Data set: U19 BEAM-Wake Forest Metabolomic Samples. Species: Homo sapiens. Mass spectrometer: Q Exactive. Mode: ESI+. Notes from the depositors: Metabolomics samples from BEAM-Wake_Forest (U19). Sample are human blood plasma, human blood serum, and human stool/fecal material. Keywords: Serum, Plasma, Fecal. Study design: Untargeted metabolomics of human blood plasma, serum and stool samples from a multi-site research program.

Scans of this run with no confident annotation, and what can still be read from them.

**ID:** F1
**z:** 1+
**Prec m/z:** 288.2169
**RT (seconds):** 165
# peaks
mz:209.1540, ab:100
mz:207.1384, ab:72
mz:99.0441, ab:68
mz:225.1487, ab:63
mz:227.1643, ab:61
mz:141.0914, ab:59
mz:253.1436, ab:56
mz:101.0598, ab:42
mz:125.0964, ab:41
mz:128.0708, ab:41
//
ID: Tentative composition C15H30NO4+. Estimated probability 0.79.
Annotated peaks: 99.0441: C5H7O2+ (loss of C10H23NO2); 101.0598: C5H9O2+ (loss of C10H21NO2); 125.0964: C8H13O+ (loss of C7H17NO3); 141.0914: C8H13O2+ (loss of C7H17NO2); 207.1384: C13H19O2+ (loss of C2H11NO2); 209.1540: C13H21O2+ (loss of C2H9NO2); 225.1487: C13H21O3+ (loss of C2H9NO); 227.1643: C13H23O3+ (loss of C2H7NO)

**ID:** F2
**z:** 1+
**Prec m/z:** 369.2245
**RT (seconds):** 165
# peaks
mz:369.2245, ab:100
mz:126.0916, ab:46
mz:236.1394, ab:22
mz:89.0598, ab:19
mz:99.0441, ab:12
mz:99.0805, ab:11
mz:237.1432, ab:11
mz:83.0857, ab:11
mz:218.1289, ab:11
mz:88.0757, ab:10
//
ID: Fragments with one fitting formula: 126.0916 C7H12NO+, 99.0805 C6H11O+, 99.0441 C5H7O2+, 89.0598 C4H9O2+, 88.0757 C4H10NO+, 83.0857 C6H11+.

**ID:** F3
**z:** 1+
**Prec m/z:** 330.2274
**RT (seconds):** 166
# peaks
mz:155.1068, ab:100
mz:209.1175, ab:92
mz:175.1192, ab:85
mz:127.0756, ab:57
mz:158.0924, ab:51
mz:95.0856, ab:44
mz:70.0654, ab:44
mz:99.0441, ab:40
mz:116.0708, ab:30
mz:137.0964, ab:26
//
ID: Tentative composition C17H32NO5+. Estimated probability 0.79.
Annotated peaks: 95.0856: C7H11+; 99.0441: C5H7O2+; 127.0756: C7H11O2+; 137.0964: C9H13O+ (loss of C8H19NO4); 155.1068: C9H15O2+ (loss of C8H17NO3)
